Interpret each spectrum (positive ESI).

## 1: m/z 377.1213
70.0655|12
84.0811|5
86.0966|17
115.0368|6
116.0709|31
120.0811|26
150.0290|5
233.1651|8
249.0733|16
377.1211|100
By mass alone: 120.0811 C8H10N+, 116.0709 C5H10NO2+, 86.0966 C5H12N+, 84.0811 C5H10N+, 70.0655 C4H8N+. Possible markers: 120.0811 (phenylalanine immonium), 86.0966 (leucine or isoleucine immonium), 84.0811 (lysine or pipecolate immonium). No confident formula. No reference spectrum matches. RT 2.6 min.

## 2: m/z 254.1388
105.0701|52 C8H9+
120.0811|15 C8H10N+
148.1125|29 C10H14N+
150.0917|25 C9H12NO+
160.0759|18 C10H10NO+ loss of C3H10O3
166.0867|17 C9H12NO2+ loss of C4H8O2
175.1233|32
213.1238|19
236.1284|100 C13H18NO3+ loss of H2O
237.1329|15
Ion C13H20NO4+, likely [M+H]+ of C13H19NO4; structure open. RT 0.9 min.

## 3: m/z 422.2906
90.9769|19
161.1326|21 C12H17+
323.2368|33 C23H31O+ loss of CH9NO4
341.2477|39 C23H33O2+ loss of CH7NO3
351.2318|48 C24H31O2+ loss of H9NO3
353.2487|19
369.2439|49 C24H33O3+ loss of 2 H2O + NH3
371.2587|30
387.2534|100 C24H35O4+ loss of H2O + NH3
388.2569|20
Tentatively 3a-7,12-diketo-cholanic-acid, CC(CCC(=O)O)C1CCC2C3C(=O)CC4CC(O)CCC4(C)C3CC(=O)C12C or a related isomer (C24H36O5, [M+NH4]+). Likely class: Steroids and steroid derivatives. RT 3.7 min.
Candidates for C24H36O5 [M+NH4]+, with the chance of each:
  3alpha-Hydroxy-1,7-dioxo-5beta-cholan-24-oic Acid, CC(CCC(=O)O)C1CCC2C3C(=O)CC4CC(O)CC(=O)C4(C)C3CCC12C, p=0.14
  3alpha,11-Dihydroxy-12-oxo-5beta-chol-9(11)-en-24-oic Acid, CC(CCC(=O)O)C1CCC2C3CCC4CC(O)CCC4(C)C3=C(O)C(=O)C12C, p=0.12
  3a-7,12-diketo-cholanic-acid, CC(CCC(=O)O)C1CCC2C3C(=O)CC4CC(O)CCC4(C)C3CC(=O)C12C, p=0.12
  6,7-diketolithocholic acid, CC(CCC(=O)O)C1CCC2C3C(=O)C(=O)C4CC(O)CCC4(C)C3CCC12C, p=0.06
  2beta,3beta-Dihydroxy-6-oxo-5alpha-chol-7-en-24-oic acid, CC(CCC(=O)O)C1CCC2C3=CC(=O)C4CC(O)C(O)CC4(C)C3CCC21C, p=0.05
  not listed, p=0.51

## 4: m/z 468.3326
81.0702|12 C6H9+
85.0286|10 C4H5O2+
104.1071|14
159.1171|9 C12H15+
184.0736|13 C9H12O4+•
213.1640|9 C16H21+
355.2637|100 C24H35O2+
356.2672|14
373.2740|10 C24H37O3+ loss of C2H9NO3
396.2974|10
Tentative composition C26H46NO6+. RT 4.9 min.

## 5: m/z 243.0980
72.0811|45 C4H10N+
84.0445|28 C4H6NO+
84.0809|23 C5H10N+
86.0966|81 C5H12N+
103.1232|17
117.0550|20 C5H9O3+
127.0506|100 C5H7N2O2+
129.1027|18 C6H13N2O+
132.1022|14
197.1291|22
[M+H]+ of C10H14N2O5; best candidate, uncertain: Thymidine, Cc1cn(C2CC(O)C(CO)O2)c(=O)[nH]c1=O. Likely class: Pyrimidine nucleosides. RT 0.5 min.
Candidates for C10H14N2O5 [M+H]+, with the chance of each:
  Thymidine, Cc1cn(C2CC(O)C(CO)O2)c(=O)[nH]c1=O, p=0.67
  not listed, p=0.33

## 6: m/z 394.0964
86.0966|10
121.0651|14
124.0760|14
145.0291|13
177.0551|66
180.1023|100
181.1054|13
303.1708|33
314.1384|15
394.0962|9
By mass alone: 124.0760 C7H10NO+, 121.0651 C8H9O+, 86.0966 C5H12N+. No confident formula. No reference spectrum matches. RT 3.0 min.

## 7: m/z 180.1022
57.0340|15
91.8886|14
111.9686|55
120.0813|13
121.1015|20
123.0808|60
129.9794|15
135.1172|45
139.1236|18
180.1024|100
Composition C10H14NO2+; not identified further. A better scan would help confirm this. RT 4.5 min.

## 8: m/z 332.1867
57.0704|17 C4H9+
60.0449|11 C2H6NO+
69.0703|18 C5H9+
95.0493|19 C6H7O+
97.0649|8 C6H9O+
147.0445|30 C9H7O2+
149.0599|7 C9H9O2+
165.0549|35 C9H9O3+
168.1387|100 C10H18NO+
169.1415|8
Tentative composition C19H26NO4+. RT 3.5 min.

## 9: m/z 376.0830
91.8885|7
95.0858|4 C7H11+
121.0651|6 C8H9O+
147.0440|5 C9H7O2+
165.0546|6 C9H9O3+
168.1388|20
296.1260|100 C16H19NNaO3+ loss of SO3
297.1293|15
332.1864|5
357.2692|6
Tentative composition C16H19NNaO6S+. RT 3.5 min.

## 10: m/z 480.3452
86.0965|24 C5H12N+
104.1072|83 C5H14NO+
125.0002|13 C2H6O4P+
165.0912|12 C10H13O2+
181.0268|7 C5H10O5P+
184.0739|19 C5H15NO4P+
240.0997|7 C8H19NO5P+
308.2950|100 C20H38NO+
309.2988|25
480.3455|19 C24H51NO6P+ precursor
Ion C24H51NO6P+, likely [M+H]+ of C24H50NO6P; structure open. Likely class: Glycerophospholipids. RT 5.5 min.

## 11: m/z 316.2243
70.0656|7 C4H8N+
72.0812|100 C4H10N+
73.0846|9
86.0968|16 C5H12N+
116.0713|16 C5H10NO2+
171.1496|80 C9H19N2O+
172.1532|11
173.1290|10 C8H17N2O2+
199.1449|33 C10H19N2O2+
200.1486|7
[M+H]+ of C15H29N3O4; probably CC(C)C(N)C(=O)NC(C(=O)NC(C(=O)O)C(C)C)C(C)C or a near isomer. Likely class: Polypeptides. RT 1.8 min.
Candidates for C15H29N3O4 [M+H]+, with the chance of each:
  CC(C)C(N)C(=O)NC(C(=O)NC(C(=O)O)C(C)C)C(C)C, p=0.71
  not listed, p=0.29

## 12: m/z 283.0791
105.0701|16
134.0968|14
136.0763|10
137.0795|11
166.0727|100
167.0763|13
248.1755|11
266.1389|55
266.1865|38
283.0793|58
Tentative composition C11H16NaO7+. This ion alone may not settle the call. Some main peaks are unassigned, so the spectrum may be mixed. RT 0.6 min.

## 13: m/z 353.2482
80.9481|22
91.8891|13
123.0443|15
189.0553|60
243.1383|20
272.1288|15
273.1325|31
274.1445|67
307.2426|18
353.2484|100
Losses from the precursor: CH2O2 to 307.2426. By mass alone: 123.0443 C7H7O2+. No confident formula. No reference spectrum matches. RT 3.7 min.

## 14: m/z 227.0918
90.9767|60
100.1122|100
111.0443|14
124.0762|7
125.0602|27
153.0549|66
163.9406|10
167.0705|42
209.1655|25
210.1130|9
Tentative composition C11H15O5+. RT 2.7 min.

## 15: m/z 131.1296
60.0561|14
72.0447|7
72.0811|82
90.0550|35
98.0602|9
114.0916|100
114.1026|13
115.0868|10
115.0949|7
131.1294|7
Ion C5H15N4+, likely [M+H]+ of C5H14N4; structure open. Some main peaks are unassigned, so the spectrum may be mixed. RT 0.2 min.

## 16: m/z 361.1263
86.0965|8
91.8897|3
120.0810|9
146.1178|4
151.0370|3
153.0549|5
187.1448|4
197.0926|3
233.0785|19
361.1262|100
By mass alone: 153.0549 C8H9O3+, 146.1178 C7H16NO2+, 120.0810 C8H10N+, 86.0965 C5H12N+. Possible markers: 120.0810 (phenylalanine immonium), 86.0965 (leucine or isoleucine immonium). No confident formula. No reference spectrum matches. RT 2.9 min.

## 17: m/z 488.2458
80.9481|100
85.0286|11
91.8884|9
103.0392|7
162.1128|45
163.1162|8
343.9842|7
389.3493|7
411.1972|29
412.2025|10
By mass alone: 162.1128 C7H16NO3+, 103.0392 C4H7O3+, 85.0286 C4H5O2+. No confident formula. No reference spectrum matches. RT 4.4 min.

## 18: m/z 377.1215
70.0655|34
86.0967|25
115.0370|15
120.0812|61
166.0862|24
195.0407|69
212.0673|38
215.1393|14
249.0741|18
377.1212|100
By mass alone: 120.0812 C8H10N+, 86.0967 C5H12N+, 70.0655 C4H8N+. Possible markers: 120.0812 (phenylalanine immonium), 86.0967 (leucine or isoleucine immonium), 70.0655 (proline immonium). No confident formula. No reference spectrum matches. RT 2.1 min.

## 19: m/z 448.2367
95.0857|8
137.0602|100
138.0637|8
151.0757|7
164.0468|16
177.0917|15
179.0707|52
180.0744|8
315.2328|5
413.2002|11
Losses from the precursor: H2O + NH3 to 413.2002. By mass alone: 151.0757 C9H11O2+, 137.0602 C8H9O2+, 95.0857 C7H11+. No confident formula. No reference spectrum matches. RT 5.1 min.

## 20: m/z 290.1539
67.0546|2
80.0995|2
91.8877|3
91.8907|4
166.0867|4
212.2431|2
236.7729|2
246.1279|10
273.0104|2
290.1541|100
By mass alone: 67.0546 C5H7+. No confident formula. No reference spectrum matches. RT 3.3 min.

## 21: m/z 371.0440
86.0966|4
123.0444|22 C7H7O2+
139.0395|100 C7H7O3+
140.0428|7
147.0445|23 C9H7O2+
151.0394|4
165.0550|10 C9H9O3+
203.0016|7 C7H7O5S+
207.0655|4 C11H11O4+
291.0868|5 C15H15O6+ loss of SO3
Ion C15H15O9S+, likely [M+H]+ of C15H14O9S; structure open. Likely class: Flavonoids. RT 2.4 min.
Candidates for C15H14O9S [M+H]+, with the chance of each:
  Catechin 3'-sulfate, O=S(=O)(O)Oc1cc(C2Oc3cc(O)cc(O)c3CC2O)ccc1O, p=0.06
  Catechin 4'-sulfate, O=S(=O)(O)Oc1ccc(C2Oc3cc(O)cc(O)c3CC2O)cc1O, p=0.04
  not listed, p=0.90

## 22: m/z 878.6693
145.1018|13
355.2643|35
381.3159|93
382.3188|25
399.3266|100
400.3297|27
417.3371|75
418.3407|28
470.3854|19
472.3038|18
By mass alone: 145.1018 C11H13+. No confident formula. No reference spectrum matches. RT 4.3 min.

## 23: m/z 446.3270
72.0810|4 C4H10N+
89.1270|4
100.0759|4 C5H10NO+
128.0711|11 C6H10NO2+
161.1068|4
339.0361|4
424.7298|4
428.3164|100 C27H42NO3+ loss of H2O
429.3194|33
430.3277|5
Composition C27H44NO4+; not identified further. A better scan would help confirm this. RT 3.2 min.

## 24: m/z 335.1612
80.9481|18
210.1131|17 C11H16NO3+
243.1132|20 C14H15N2O2+ loss of C3H8O3
257.1290|100 C15H17N2O2+ loss of C2H6O3
258.1319|24
285.1239|96 C16H17N2O3+ loss of CH6O2
286.1272|13
303.1343|69 C16H19N2O4+ loss of CH4O
304.1377|15
317.1387|10
Tentative composition C17H23N2O5+. A better scan would help confirm this. RT 3.3 min.

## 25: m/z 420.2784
69.0703|18 C5H9+
81.0701|18 C6H9+
97.1015|17 C7H13+
122.0275|15 C3H8NO2S+
130.0656|26 C9H8N+
166.0866|53 C9H12NO2+
180.1023|20 C10H14NO2+
295.1444|100
296.1476|22
299.1396|27
Ion C21H42NO5S+, likely [M+H]+ of C21H41NO5S; structure open. RT 4.2 min.

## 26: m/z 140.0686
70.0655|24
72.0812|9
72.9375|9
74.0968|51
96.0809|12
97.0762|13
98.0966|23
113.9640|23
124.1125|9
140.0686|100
By mass alone: 72.0812 C4H10N+, 70.0655 C4H8N+. Possible markers: 70.0655 (proline immonium). No confident formula. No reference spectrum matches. RT 4.4 min.

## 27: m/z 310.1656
70.0657|12 C4H8N+
84.0811|6 C5H10N+
86.0966|25 C5H12N+
116.0710|5 C5H10NO2+
120.0814|8 C8H10N+
129.1027|5
177.0555|5 C10H9O3+
251.0918|100 C13H15O5+ loss of C3H9N
252.0950|15
310.1649|6 C16H24NO5+ precursor
[M]+ of C16H24NO5; best candidate, uncertain: Sinapine, COc1cc(C=CC(=O)OCC[N+](C)(C)C)cc(OC)c1O. RT 2.4 min.
Candidates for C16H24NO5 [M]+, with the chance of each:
  Sinapine, COc1cc(C=CC(=O)OCC[N+](C)(C)C)cc(OC)c1O, p=0.63
  COc1cc(C=CC(=O)OCC[N+](C)(C)C)c(OC)cc1O, p=0.05
  not listed, p=0.32

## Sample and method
Organism: Homo sapiens
Instrument: Q Exactive
Preparation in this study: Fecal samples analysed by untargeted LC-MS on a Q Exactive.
Material: feces
Clinical group: inflammatory bowel disease
Data set: IBD Stool Samples Metabolomics
